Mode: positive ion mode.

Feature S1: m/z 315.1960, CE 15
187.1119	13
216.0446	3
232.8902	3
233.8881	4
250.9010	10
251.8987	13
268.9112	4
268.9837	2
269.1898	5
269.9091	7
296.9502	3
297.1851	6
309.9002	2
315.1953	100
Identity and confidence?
[M+H]+ of C20H26O3; a weak lead is CC(C)c1ccc2c(c1)C(=O)CC1C(C)(C(=O)O)CCCC21C or something close to it.

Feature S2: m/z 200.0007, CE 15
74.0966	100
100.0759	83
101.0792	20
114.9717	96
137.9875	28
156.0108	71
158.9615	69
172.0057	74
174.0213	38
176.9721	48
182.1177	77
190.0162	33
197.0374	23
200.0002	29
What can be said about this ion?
Reads as iron adduct ion (FeC6H10NO3+). This scan alone may not settle the call. Estimated probability 0.94.

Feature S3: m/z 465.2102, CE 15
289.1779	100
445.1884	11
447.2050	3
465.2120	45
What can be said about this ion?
Tentative composition C22H34NaO9+. Estimated probability 0.78.
Assigned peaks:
  m/z 465.2120 C22H34NaO9+ (precursor)
  m/z 289.1779 C16H26NaO3+

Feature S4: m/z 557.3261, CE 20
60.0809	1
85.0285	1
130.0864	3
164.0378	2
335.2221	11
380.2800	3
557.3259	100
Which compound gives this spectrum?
Fragments with one fitting formula: 130.0864 C6H12NO2+, 85.0285 C4H5O2+, 60.0809 C3H10N+. Tentative formulas, best first: C28H49N2O7S+ (score 0.27, explains 100%). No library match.

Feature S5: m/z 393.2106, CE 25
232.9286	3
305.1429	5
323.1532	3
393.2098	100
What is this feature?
Composition C16H34NaO9+; not identified further. Another ion of the same compound would help confirm this.

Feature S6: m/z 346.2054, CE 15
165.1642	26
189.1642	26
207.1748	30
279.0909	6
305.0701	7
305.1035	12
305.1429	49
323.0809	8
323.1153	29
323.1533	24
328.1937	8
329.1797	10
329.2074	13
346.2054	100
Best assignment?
Tentative composition C17H32NO4S+.

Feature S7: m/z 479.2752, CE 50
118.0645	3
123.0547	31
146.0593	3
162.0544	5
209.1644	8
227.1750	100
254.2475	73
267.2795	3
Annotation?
Tentative composition C25H39N2O7+. This scan alone may not settle the call. Estimated probability 0.73.
Assigned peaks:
  m/z 254.2475 C16H32NO+
  m/z 227.1750 C12H23N2O2+
  m/z 209.1644 C12H21N2O+
  m/z 162.0544 C9H8NO2+
  m/z 123.0547 C6H7N2O+

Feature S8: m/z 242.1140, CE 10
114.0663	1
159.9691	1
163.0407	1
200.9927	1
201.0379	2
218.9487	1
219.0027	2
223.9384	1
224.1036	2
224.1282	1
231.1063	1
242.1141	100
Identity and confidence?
Tentative composition C10H16N3O4+.

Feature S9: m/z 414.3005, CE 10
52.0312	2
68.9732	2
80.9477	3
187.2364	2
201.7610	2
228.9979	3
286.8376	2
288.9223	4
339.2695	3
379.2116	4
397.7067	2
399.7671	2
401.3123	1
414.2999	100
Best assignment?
Composition C26H40NO3+; not identified further. This scan alone may not settle the call.

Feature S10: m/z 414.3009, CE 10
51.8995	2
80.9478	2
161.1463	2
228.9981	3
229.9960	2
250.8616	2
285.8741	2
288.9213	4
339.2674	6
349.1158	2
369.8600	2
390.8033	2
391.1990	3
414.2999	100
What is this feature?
Tentative composition C26H40NO3+.

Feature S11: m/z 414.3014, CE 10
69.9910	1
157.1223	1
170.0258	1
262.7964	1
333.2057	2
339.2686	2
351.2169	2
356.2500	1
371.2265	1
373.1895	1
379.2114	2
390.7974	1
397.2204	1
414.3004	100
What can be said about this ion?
Tentative composition C26H40NO3+. This scan alone may not settle the call.

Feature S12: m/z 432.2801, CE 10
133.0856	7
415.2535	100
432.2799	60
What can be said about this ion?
Tentative composition C18H42NO10+. This scan alone may not settle the call. Estimated probability 0.87.
Assigned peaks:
  m/z 432.2799 C18H42NO10+ (precursor)
  m/z 415.2535 C18H39O10+ (NH3 lost)
  m/z 133.0856 C6H13O3+

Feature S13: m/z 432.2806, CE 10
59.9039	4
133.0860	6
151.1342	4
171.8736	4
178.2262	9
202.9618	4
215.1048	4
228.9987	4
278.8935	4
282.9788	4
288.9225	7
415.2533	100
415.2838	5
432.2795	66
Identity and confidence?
Composition C18H42NO10+; not identified further. This scan alone may not settle the call. Estimated probability 0.95.
Assigned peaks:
  m/z 432.2795 C18H42NO10+ (precursor)
  m/z 415.2533 C18H39O10+ (NH3 lost)
  m/z 133.0860 C6H13O3+

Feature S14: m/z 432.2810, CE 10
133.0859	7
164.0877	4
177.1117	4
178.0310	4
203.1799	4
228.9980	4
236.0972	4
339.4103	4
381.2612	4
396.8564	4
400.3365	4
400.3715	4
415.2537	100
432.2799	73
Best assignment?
Composition C18H42NO10+; not identified further. This scan alone may not settle the call. Estimated probability 0.95.
Assigned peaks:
  m/z 432.2799 C18H42NO10+ (precursor)
  m/z 415.2537 C18H39O10+ (NH3 lost)
  m/z 203.1799 C15H23+
  m/z 177.1117 C8H17O4+
  m/z 133.0859 C6H13O3+

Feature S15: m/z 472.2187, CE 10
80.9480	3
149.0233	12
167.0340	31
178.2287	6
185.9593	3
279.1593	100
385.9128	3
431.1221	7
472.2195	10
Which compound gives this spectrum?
Likely formula C22H30O10 ([M+NH4]+, ion C22H34NO10+). This scan alone may not settle the call. Estimated probability 0.77.
Ranked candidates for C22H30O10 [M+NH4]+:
  CCCCC(CC)COC(=O)c1ccccc1C(=O)OC1OC(C(=O)O)C(O)C(O)C1O: 0.20
  something else: 0.80
Assigned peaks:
  m/z 472.2195 C22H34NO10+ (precursor)
  m/z 279.1593 C16H23O4+
  m/z 167.0340 C8H7O4+
  m/z 149.0233 C8H5O3+

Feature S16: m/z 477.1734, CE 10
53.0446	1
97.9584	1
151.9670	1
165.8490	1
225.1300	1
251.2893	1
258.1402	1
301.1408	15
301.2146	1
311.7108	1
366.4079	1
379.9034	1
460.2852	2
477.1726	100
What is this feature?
Tentative composition C22H30NaO10+. Estimated probability 0.70.
Assigned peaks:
  m/z 477.1726 C22H30NaO10+ (precursor)
  m/z 301.1408 C16H22NaO4+

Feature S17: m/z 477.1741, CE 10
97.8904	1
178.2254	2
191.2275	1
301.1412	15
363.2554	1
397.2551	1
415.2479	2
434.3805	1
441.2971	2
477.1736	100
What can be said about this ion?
Tentative composition C22H30NaO10+. Estimated probability 0.74.
Assigned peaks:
  m/z 477.1736 C22H30NaO10+ (precursor)
  m/z 301.1412 C16H22NaO4+

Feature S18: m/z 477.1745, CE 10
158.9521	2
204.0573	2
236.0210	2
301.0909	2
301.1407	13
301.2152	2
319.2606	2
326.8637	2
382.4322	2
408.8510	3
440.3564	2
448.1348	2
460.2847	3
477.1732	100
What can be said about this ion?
Tentative composition C22H30NaO10+. This scan alone may not settle the call.

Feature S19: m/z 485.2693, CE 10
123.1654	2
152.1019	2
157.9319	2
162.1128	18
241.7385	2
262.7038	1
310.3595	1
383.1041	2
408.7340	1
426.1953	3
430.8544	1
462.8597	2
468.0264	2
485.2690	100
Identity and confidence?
Losses from the precursor: C3H9N to 426.1953. Fragments with one fitting formula: 162.1128 C7H16NO3+. No formula scored well. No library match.

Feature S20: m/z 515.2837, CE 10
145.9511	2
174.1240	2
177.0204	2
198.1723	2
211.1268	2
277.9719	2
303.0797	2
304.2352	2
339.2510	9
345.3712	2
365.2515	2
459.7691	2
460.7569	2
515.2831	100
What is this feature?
Losses from the precursor: C6H8O6 to 339.2510. Fragments with one fitting formula: 174.1240 C7H16N3O2+. No formula scored well. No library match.

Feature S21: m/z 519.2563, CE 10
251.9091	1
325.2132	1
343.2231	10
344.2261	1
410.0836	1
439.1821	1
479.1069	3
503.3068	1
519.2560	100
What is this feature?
Tentative composition C26H40NaO9+. This scan alone may not settle the call.

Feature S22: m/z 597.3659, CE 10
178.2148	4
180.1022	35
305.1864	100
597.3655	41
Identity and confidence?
Likely Stercobilinogen, CCC1C(=O)NC(Cc2[nH]c(Cc3[nH]c(CC4NC(=O)C(C)C4CC)c(C)c3CCC(=O)O)c(CCC(=O)O)c2C)C1C (C33H48N4O6, [M+H]+). Estimated probability 0.75.
Ranked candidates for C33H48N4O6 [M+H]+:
  Stercobilinogen, CCC1C(=O)NC(Cc2[nH]c(Cc3[nH]c(CC4NC(=O)C(C)C4CC)c(C)c3CCC(=O)O)c(CCC(=O)O)c2C)C1C: 0.75
  something else: 0.25
Assigned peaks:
  m/z 597.3655 C33H49N4O6+ (precursor)
  m/z 305.1864 C17H25N2O3+
  m/z 180.1022 C10H14NO2+

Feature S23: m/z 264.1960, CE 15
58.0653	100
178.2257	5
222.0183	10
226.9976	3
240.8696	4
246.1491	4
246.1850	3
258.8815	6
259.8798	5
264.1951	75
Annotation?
Tentatively Tramadol, COc1cccc(C2(O)CCCCC2CN(C)C)c1 (C16H25NO2, [M+H]+). Estimated probability 0.54.
Ranked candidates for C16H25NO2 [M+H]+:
  Tramadol, COc1cccc(C2(O)CCCCC2CN(C)C)c1: 0.54
  CC1CCCC(CN(C)C)C1(O)c1cccc(O)c1: 0.12
  Desvenlafaxine, CN(C)CC(c1ccc(O)cc1)C1(O)CCCCC1: 0.11
  CC1CCC(CN(C)C)C(O)(c2cccc(O)c2)C1: 0.04
  something else: 0.19
Assigned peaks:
  m/z 264.1951 C16H26NO2+ (precursor)
  m/z 58.0653 C3H8N+

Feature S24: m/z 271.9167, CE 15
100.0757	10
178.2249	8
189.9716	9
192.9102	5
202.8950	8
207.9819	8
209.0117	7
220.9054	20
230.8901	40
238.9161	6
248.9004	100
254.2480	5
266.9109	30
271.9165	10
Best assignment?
Likely inorganic or metal-containing ion. Estimated probability 0.80.

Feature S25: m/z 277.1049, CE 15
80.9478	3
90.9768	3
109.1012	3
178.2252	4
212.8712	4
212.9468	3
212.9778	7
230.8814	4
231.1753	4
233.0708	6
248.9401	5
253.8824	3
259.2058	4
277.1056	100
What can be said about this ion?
Composition C10H22KO6+; not identified further. Another ion of the same compound would help confirm this.

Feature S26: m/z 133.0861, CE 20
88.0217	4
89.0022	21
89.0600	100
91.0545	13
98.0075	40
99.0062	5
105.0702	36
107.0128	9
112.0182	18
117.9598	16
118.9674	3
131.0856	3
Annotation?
Composition C6H13O3+; not identified further. Possibly formed in the source.

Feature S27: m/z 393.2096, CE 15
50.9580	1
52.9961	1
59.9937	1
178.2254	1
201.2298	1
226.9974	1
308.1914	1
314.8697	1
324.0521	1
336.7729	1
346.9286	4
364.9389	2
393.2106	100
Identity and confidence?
Composition C16H34NaO9+; not identified further. Another ion of the same compound would help confirm this.

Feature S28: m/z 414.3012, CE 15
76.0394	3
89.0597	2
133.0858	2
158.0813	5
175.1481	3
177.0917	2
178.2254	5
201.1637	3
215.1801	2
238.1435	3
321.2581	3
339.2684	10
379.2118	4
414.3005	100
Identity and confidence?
Tentative composition C26H40NO3+. Class: Steroids and steroid derivatives. Estimated probability 0.90.
Ranked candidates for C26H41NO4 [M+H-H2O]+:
  CC(CCC(=O)NCC(=O)O)C1CCC2C3CC=C4CC(O)CCC4(C)C3CCC12C: 0.30
  CC(CCC(=O)NCC(=O)O)C1CCC2C3CCC4CC(=O)CCC4(C)C3CCC12C (in silico): 0.03
  something else: 0.67
Assigned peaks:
  m/z 414.3005 C26H40NO3+ (precursor)
  m/z 339.2684 C24H35O+ (C2H5NO2 lost)
  m/z 321.2581 C24H33+ (C2H7NO3 lost)
  m/z 238.1435 C13H20NO3+
  m/z 215.1801 C16H23+
  m/z 201.1637 C15H21+
  m/z 177.0917 C11H13O2+
  m/z 175.1481 C13H19+
  m/z 158.0813 C7H12NO3+
  m/z 76.0394 C2H6NO2+

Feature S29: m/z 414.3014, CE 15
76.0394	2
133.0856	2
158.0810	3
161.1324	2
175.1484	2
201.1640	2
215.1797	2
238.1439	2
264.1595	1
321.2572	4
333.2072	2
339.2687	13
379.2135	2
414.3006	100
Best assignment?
Tentative composition C26H40NO3+. Estimated probability 0.69.
Ranked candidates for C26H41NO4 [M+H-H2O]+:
  CC(CCC(=O)NCC(=O)O)C1CCC2C3CC=C4CC(O)CCC4(C)C3CCC12C: 0.17
  CC(CCC(=O)NCC(=O)O)C1CCC2C3CCC4CC(=O)CCC4(C)C3CCC12C (in silico): 0.03
  something else: 0.80
Assigned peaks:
  m/z 414.3006 C26H40NO3+ (precursor)
  m/z 339.2687 C24H35O+ (C2H5NO2 lost)
  m/z 321.2572 C24H33+ (C2H7NO3 lost)
  m/z 264.1595 C15H22NO3+
  m/z 238.1439 C13H20NO3+
  m/z 215.1797 C16H23+
  m/z 201.1640 C15H21+
  m/z 175.1484 C13H19+
  m/z 161.1324 C12H17+
  m/z 158.0810 C7H12NO3+
  m/z 76.0394 C2H6NO2+

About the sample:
Source given for the study: Homo sapiens
Title: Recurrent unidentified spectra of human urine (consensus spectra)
